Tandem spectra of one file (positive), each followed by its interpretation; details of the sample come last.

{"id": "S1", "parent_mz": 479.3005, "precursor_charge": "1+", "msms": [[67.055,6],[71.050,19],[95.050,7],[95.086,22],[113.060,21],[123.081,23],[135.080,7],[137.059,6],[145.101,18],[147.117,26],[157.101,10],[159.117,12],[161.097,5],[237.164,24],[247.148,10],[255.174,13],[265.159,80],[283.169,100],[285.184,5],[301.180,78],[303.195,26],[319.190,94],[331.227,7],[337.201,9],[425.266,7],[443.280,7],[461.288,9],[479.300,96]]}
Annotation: The ion is C27H43O7+. Possibly formed in the source. Observed at 4.0 min.
Peak formulas, by exact mass: 67.055 C5H7+ | 71.050 C4H7O+ | 95.050 C6H7O+ | 95.086 C7H11+ | 113.060 C6H9O2+ | 123.081 C8H11O+ | 135.080 C9H11O+ | 137.059 C8H9O2+ | 145.101 C11H13+ | 147.117 C11H15+ | 157.101 C12H13+ | 159.117 C12H15+ | 161.097 C11H13O+ | 237.164 C18H21+ | 247.148 C19H19+ | 255.174 C18H23O+ | 285.184 C19H25O2+ (C8H18O5 lost) | 301.180 C19H25O3+ (C8H18O4 lost) | 303.195 C19H27O3+ (C8H16O4 lost) | 319.190 C19H27O4+ (C8H16O3 lost) | 331.227 C21H31O3+ (C6H12O4 lost) | 337.201 C19H29O5+ (C8H14O2 lost) | 443.280 C27H39O5+ (2 H2O lost) | 479.300 C27H43O7+ (precursor)

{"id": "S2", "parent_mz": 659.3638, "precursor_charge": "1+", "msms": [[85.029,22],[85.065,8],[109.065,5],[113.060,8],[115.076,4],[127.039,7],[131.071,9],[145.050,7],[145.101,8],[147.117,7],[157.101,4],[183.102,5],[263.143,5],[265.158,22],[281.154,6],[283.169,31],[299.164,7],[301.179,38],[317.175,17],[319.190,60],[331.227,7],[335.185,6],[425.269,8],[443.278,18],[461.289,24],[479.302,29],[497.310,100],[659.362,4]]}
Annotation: Ion C33H55O13+, likely [M+H]+ of C33H54O13; structure open. Likely class: Steroids and steroid derivatives. Observed at 4.0 min.
Peak formulas, by exact mass: 85.029 C4H5O2+ | 85.065 C5H9O+ | 109.065 C7H9O+ | 113.060 C6H9O2+ | 115.076 C6H11O2+ | 127.039 C6H7O3+ | 131.071 C6H11O3+ | 145.050 C6H9O4+ | 145.101 C11H13+ | 147.117 C11H15+ | 157.101 C12H13+ | 183.102 C10H15O3+ | 263.143 C19H19O+ | 265.158 C19H21O+ | 281.154 C19H21O2+ | 283.169 C19H23O2+ | 299.164 C19H23O3+ | 301.179 C19H25O3+ | 317.175 C19H25O4+ | 319.190 C19H27O4+ | 331.227 C21H31O3+ | 335.185 C19H27O5+ | 479.302 C27H43O7+ (C6H12O6 lost) | 497.310 C27H45O8+ (C6H10O5 lost) | 659.362 C33H55O13+ (precursor)

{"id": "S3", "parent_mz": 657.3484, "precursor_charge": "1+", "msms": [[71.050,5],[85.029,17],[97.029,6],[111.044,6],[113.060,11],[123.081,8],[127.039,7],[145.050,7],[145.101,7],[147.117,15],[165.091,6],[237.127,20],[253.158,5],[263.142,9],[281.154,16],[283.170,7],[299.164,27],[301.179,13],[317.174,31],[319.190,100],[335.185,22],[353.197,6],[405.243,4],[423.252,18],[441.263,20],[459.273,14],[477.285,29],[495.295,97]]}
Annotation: Ion C33H53O13+, likely [M+H]+ of C33H52O13; structure open. Likely class: Steroids and steroid derivatives. Observed at 4.0 min.
Peak formulas, by exact mass: 71.050 C4H7O+ | 85.029 C4H5O2+ | 97.029 C5H5O2+ | 111.044 C6H7O2+ | 113.060 C6H9O2+ | 123.081 C8H11O+ | 127.039 C6H7O3+ | 145.050 C6H9O4+ | 145.101 C11H13+ | 147.117 C11H15+ | 165.091 C10H13O2+ | 237.127 C17H17O+ | 253.158 C18H21O+ | 263.142 C19H19O+ | 281.154 C19H21O2+ | 283.170 C19H23O2+ | 299.164 C19H23O3+ | 301.179 C19H25O3+ | 317.174 C19H25O4+ | 319.190 C19H27O4+ | 335.185 C19H27O5+ | 353.197 C19H29O6+ | 459.273 C27H39O6+ (C6H14O7 lost) | 477.285 C27H41O7+ (C6H12O6 lost) | 495.295 C27H43O8+ (C6H10O5 lost)

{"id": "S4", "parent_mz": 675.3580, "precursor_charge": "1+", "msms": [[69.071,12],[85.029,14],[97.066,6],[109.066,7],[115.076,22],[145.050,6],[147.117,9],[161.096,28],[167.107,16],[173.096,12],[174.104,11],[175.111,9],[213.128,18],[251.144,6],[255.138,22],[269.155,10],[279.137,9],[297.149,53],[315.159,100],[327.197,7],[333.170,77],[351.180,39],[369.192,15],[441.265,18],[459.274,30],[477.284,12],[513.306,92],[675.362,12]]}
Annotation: Losses from the precursor: C6H10O5 to 513.306. By mass alone: 167.107 C10H15O2+, 147.117 C11H15+, 115.076 C6H11O2+, 85.029 C4H5O2+. Formula candidates: C37H57O7P2+, score 0.17. Observed at 4.1 min.

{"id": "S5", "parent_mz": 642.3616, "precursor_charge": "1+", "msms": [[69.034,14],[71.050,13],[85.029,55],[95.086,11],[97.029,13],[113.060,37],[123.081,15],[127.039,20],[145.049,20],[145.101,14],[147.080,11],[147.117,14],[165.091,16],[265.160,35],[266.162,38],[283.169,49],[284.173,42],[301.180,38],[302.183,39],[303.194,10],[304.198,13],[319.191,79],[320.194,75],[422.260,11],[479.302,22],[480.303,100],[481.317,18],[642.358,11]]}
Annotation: By mass alone: 147.117 C11H15+, 145.101 C11H13+, 145.049 C6H9O4+, 127.039 C6H7O3+, 123.081 C8H11O+, 97.029 C5H5O2+. Observed at 4.1 min.

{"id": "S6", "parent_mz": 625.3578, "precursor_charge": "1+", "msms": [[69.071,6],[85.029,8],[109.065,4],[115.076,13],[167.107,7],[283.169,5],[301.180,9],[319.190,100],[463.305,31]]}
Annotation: Ion C33H53O11+, likely [M+H]+ of C33H52O11; structure open. Likely class: Steroids and steroid derivatives. Observed at 4.1 min.
Peak formulas, by exact mass: 69.071 C5H9+ | 85.029 C4H5O2+ | 109.065 C7H9O+ | 115.076 C6H11O2+ | 167.107 C10H15O2+ | 283.169 C19H23O2+ | 301.180 C19H25O3+ | 319.190 C19H27O4+ | 463.305 C27H43O6+ (C6H10O5 lost)

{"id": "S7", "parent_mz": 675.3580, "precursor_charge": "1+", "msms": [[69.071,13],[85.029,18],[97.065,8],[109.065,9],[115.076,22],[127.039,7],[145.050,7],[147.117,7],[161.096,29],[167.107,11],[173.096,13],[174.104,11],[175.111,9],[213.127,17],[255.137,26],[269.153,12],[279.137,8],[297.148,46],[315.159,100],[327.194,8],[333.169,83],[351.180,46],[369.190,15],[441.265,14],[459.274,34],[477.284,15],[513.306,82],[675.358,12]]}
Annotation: Losses from the precursor: C6H10O5 to 513.306. By mass alone: 167.107 C10H15O2+, 147.117 C11H15+, 145.050 C6H9O4+, 127.039 C6H7O3+, 115.076 C6H11O2+, 109.065 C7H9O+. Formula candidates: C37H57O7P2+, score 0.18. Observed at 4.1 min.

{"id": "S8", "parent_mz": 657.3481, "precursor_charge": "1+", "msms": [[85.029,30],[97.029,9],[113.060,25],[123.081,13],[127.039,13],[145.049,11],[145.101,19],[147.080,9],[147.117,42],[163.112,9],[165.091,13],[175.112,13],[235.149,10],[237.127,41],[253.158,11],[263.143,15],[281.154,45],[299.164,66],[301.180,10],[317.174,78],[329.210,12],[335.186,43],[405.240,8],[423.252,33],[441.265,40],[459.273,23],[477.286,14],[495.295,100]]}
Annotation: Ion C33H53O13+, likely [M+H]+ of C33H52O13; structure open. Likely class: Steroids and steroid derivatives. Observed at 4.2 min.
Peak formulas, by exact mass: 85.029 C4H5O2+ | 97.029 C5H5O2+ | 113.060 C6H9O2+ | 123.081 C8H11O+ | 127.039 C6H7O3+ | 145.049 C6H9O4+ | 145.101 C11H13+ | 147.080 C10H11O+ | 147.117 C11H15+ | 163.112 C11H15O+ | 165.091 C10H13O2+ | 175.112 C12H15O+ | 235.149 C18H19+ | 237.127 C17H17O+ | 253.158 C18H21O+ | 263.143 C19H19O+ | 281.154 C19H21O2+ | 299.164 C19H23O3+ | 301.180 C19H25O3+ | 317.174 C19H25O4+ | 335.186 C19H27O5+ | 477.286 C27H41O7+ (C6H12O6 lost) | 495.295 C27H43O8+ (C6H10O5 lost)

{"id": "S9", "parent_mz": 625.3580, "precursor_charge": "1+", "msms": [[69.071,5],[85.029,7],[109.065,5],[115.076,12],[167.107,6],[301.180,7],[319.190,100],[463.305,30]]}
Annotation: Ion C33H53O11+, likely [M+H]+ of C33H52O11; structure open. Likely class: Steroids and steroid derivatives. Observed at 4.1 min.
Peak formulas, by exact mass: 69.071 C5H9+ | 85.029 C4H5O2+ | 109.065 C7H9O+ | 115.076 C6H11O2+ | 167.107 C10H15O2+ | 301.180 C19H25O3+ | 319.190 C19H27O4+ | 463.305 C27H43O6+ (C6H10O5 lost)

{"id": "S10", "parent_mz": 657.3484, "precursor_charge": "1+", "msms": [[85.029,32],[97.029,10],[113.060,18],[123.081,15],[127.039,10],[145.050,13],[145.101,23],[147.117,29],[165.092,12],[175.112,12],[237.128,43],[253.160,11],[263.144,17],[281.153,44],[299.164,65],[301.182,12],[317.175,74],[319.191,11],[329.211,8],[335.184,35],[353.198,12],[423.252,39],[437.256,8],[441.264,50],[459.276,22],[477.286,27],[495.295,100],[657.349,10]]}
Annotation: Ion C33H53O13+, likely [M+H]+ of C33H52O13; structure open. Likely class: Steroids and steroid derivatives. Observed at 4.2 min.
Peak formulas, by exact mass: 85.029 C4H5O2+ | 97.029 C5H5O2+ | 113.060 C6H9O2+ | 123.081 C8H11O+ | 127.039 C6H7O3+ | 145.050 C6H9O4+ | 145.101 C11H13+ | 147.117 C11H15+ | 165.092 C10H13O2+ | 175.112 C12H15O+ | 237.128 C17H17O+ | 263.144 C19H19O+ | 281.153 C19H21O2+ | 299.164 C19H23O3+ | 317.175 C19H25O4+ | 319.191 C19H27O4+ | 329.211 C21H29O3+ | 477.286 C27H41O7+ (C6H12O6 lost) | 495.295 C27H43O8+ (C6H10O5 lost) | 657.349 C33H53O13+ (precursor)

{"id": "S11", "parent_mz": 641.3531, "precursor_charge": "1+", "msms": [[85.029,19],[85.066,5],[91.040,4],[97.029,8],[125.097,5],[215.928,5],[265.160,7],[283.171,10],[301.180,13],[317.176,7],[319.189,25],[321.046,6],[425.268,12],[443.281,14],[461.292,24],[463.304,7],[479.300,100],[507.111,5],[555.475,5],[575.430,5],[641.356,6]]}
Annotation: Ion C33H53O12+, likely [M+H]+ of C33H52O12; structure open. Observed at 3.9 min.
Peak formulas, by exact mass: 85.029 C4H5O2+ | 85.066 C5H9O+ | 91.040 C3H7O3+ | 97.029 C5H5O2+ | 125.097 C8H13O+ | 265.160 C19H21O+ | 301.180 C19H25O3+ | 317.176 C19H25O4+ | 321.046 C11H13O11+ | 443.281 C27H39O5+ (C6H14O7 lost) | 479.300 C27H43O7+ (C6H10O5 lost) | 641.356 C33H53O12+ (precursor)

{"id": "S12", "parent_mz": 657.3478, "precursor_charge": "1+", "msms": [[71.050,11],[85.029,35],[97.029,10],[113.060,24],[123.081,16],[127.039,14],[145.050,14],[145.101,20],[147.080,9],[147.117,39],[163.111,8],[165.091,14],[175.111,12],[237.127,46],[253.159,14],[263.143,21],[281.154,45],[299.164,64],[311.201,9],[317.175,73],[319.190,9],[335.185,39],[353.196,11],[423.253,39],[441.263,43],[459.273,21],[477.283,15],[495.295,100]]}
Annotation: Ion C33H53O13+, likely [M+H]+ of C33H52O13; structure open. Likely class: Steroids and steroid derivatives. Observed at 4.1 min.
Peak formulas, by exact mass: 71.050 C4H7O+ | 85.029 C4H5O2+ | 97.029 C5H5O2+ | 113.060 C6H9O2+ | 123.081 C8H11O+ | 127.039 C6H7O3+ | 145.050 C6H9O4+ | 145.101 C11H13+ | 147.080 C10H11O+ | 147.117 C11H15+ | 163.111 C11H15O+ | 165.091 C10H13O2+ | 175.111 C12H15O+ | 237.127 C17H17O+ | 253.159 C18H21O+ | 263.143 C19H19O+ | 281.154 C19H21O2+ | 299.164 C19H23O3+ | 311.201 C21H27O2+ | 317.175 C19H25O4+ | 319.190 C19H27O4+ | 335.185 C19H27O5+ | 353.196 C19H29O6+ | 459.273 C27H39O6+ (C6H14O7 lost) | 495.295 C27H43O8+ (C6H10O5 lost)

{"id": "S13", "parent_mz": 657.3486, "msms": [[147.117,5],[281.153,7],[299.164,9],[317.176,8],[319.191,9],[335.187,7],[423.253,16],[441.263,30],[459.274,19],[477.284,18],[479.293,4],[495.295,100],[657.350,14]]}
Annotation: Ion C33H53O13+, likely [M+H]+ of C33H52O13; structure open. Likely class: Steroids and steroid derivatives. Observed at 4.0 min.
Peak formulas, by exact mass: 147.117 C11H15+ | 281.153 C19H21O2+ | 299.164 C19H23O3+ | 317.176 C19H25O4+ | 319.191 C19H27O4+ | 459.274 C27H39O6+ (C6H14O7 lost) | 477.284 C27H41O7+ (C6H12O6 lost) | 495.295 C27H43O8+ (C6H10O5 lost) | 657.350 C33H53O13+ (precursor)

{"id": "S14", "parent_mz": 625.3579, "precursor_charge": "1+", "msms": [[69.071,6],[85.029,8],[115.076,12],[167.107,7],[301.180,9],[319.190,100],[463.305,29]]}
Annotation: Ion C33H53O11+, likely [M+H]+ of C33H52O11; structure open. Likely class: Steroids and steroid derivatives. Observed at 4.1 min.
Peak formulas, by exact mass: 69.071 C5H9+ | 85.029 C4H5O2+ | 115.076 C6H11O2+ | 167.107 C10H15O2+ | 301.180 C19H25O3+ | 319.190 C19H27O4+ | 463.305 C27H43O6+ (C6H10O5 lost)

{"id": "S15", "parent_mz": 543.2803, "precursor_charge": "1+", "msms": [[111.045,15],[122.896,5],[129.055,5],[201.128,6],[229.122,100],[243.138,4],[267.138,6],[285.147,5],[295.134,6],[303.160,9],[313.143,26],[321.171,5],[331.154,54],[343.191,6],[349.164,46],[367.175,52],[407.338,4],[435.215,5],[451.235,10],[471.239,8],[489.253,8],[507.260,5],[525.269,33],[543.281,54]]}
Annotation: Ion C27H43O11+, likely [M+H]+ of C27H42O11; structure open. Observed at 4.0 min.
Peak formulas, by exact mass: 111.045 C6H7O2+ | 129.055 C6H9O3+ | 201.128 C14H17O+ | 229.122 C15H17O2+ | 243.138 C16H19O2+ | 267.138 C18H19O2+ | 295.134 C19H19O3+ | 303.160 C18H23O4+ | 321.171 C18H25O5+ | 349.164 C19H25O6+ (C8H18O5 lost) | 367.175 C19H27O7+ (C8H16O4 lost) | 471.239 C27H35O7+ (H8O4 lost) | 507.260 C27H39O9+ (2 H2O lost) | 525.269 C27H41O10+ (H2O lost) | 543.281 C27H43O11+ (precursor)

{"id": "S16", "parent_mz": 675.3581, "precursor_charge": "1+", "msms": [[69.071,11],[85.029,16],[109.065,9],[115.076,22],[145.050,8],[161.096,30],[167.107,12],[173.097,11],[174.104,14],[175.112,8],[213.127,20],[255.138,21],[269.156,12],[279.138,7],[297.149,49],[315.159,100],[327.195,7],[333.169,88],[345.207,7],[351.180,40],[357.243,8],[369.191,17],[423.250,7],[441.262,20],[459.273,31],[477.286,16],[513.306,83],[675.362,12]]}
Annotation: Tentative composition C33H55O14+. This ion alone may not settle the call. Observed at 4.2 min.
Peak formulas, by exact mass: 69.071 C5H9+ | 85.029 C4H5O2+ | 109.065 C7H9O+ | 115.076 C6H11O2+ | 145.050 C6H9O4+ | 161.096 C11H13O+ | 167.107 C10H15O2+ | 173.097 C12H13O+ | 174.104 C12H14O+• | 175.112 C12H15O+ | 213.127 C15H17O+ | 255.138 C17H19O2+ | 279.138 C19H19O2+ | 297.149 C19H21O3+ | 315.159 C19H23O4+ | 327.195 C21H27O3+ | 333.169 C19H25O5+ | 345.207 C21H29O4+ | 351.180 C19H27O6+ | 357.243 C23H33O3+ | 369.191 C19H29O7+ | 477.286 C27H41O7+ (C6H14O7 lost) | 513.306 C27H45O9+ (C6H10O5 lost) | 675.362 C33H55O14+ (precursor)

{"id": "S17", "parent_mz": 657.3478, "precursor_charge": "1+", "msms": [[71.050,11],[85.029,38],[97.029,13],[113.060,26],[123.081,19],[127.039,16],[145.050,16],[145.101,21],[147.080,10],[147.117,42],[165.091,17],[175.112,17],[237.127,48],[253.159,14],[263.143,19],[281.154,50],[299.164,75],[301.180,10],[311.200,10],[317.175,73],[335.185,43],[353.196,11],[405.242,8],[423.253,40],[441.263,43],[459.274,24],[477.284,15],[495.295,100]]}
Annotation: Ion C33H53O13+, likely [M+H]+ of C33H52O13; structure open. Likely class: Steroids and steroid derivatives. Observed at 4.1 min.
Peak formulas, by exact mass: 71.050 C4H7O+ | 85.029 C4H5O2+ | 97.029 C5H5O2+ | 113.060 C6H9O2+ | 123.081 C8H11O+ | 127.039 C6H7O3+ | 145.050 C6H9O4+ | 145.101 C11H13+ | 147.080 C10H11O+ | 147.117 C11H15+ | 165.091 C10H13O2+ | 175.112 C12H15O+ | 237.127 C17H17O+ | 253.159 C18H21O+ | 263.143 C19H19O+ | 281.154 C19H21O2+ | 299.164 C19H23O3+ | 301.180 C19H25O3+ | 311.200 C21H27O2+ | 317.175 C19H25O4+ | 335.185 C19H27O5+ | 353.196 C19H29O6+ | 459.274 C27H39O6+ (C6H14O7 lost) | 477.284 C27H41O7+ (C6H12O6 lost) | 495.295 C27H43O8+ (C6H10O5 lost)

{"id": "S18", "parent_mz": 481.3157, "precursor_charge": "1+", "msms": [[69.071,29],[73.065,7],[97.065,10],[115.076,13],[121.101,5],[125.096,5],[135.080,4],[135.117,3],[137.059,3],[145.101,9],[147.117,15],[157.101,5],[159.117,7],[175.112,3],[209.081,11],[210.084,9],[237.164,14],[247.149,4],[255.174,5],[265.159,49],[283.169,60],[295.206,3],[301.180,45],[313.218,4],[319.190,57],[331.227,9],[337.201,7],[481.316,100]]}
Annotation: Ion C27H45O7+, likely [M+H]+ of C27H44O7; structure open. Observed at 4.1 min.
Peak formulas, by exact mass: 69.071 C5H9+ | 73.065 C4H9O+ | 97.065 C6H9O+ | 115.076 C6H11O2+ | 121.101 C9H13+ | 125.096 C8H13O+ | 135.080 C9H11O+ | 135.117 C10H15+ | 137.059 C8H9O2+ | 145.101 C11H13+ | 147.117 C11H15+ | 157.101 C12H13+ | 159.117 C12H15+ | 175.112 C12H15O+ | 209.081 C11H13O4+ | 237.164 C18H21+ | 247.149 C19H19+ | 255.174 C18H23O+ | 319.190 C19H27O4+ (C8H18O3 lost) | 331.227 C21H31O3+ (C6H14O4 lost) | 337.201 C19H29O5+ (C8H16O2 lost) | 481.316 C27H45O7+ (precursor)

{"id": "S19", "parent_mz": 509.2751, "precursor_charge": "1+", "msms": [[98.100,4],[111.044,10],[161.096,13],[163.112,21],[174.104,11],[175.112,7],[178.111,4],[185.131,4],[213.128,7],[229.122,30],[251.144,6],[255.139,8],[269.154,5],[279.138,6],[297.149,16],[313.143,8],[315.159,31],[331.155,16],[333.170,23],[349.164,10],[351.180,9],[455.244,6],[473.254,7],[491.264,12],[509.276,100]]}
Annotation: Tentative composition C27H41O9+. Observed at 4.0 min.
Peak formulas, by exact mass: 111.044 C6H7O2+ | 161.096 C11H13O+ | 163.112 C11H15O+ | 174.104 C12H14O+• | 175.112 C12H15O+ | 213.128 C15H17O+ | 229.122 C15H17O2+ | 255.139 C17H19O2+ | 269.154 C18H21O2+ | 279.138 C19H19O2+ | 315.159 C19H23O4+ (C8H18O5 lost) | 331.155 C19H23O5+ (C8H18O4 lost) | 333.170 C19H25O5+ (C8H16O4 lost) | 349.164 C19H25O6+ (C8H16O3 lost) | 351.180 C19H27O6+ (C8H14O3 lost) | 455.244 C27H35O6+ (3 H2O lost) | 473.254 C27H37O7+ (2 H2O lost) | 491.264 C27H39O8+ (H2O lost) | 509.276 C27H41O9+ (precursor)

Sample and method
Source: Rohdea japonica
Mass spectrometer: Orbitrap Fusion
Material: leaf
Setting: botanical garden, adult live plants
Dataset: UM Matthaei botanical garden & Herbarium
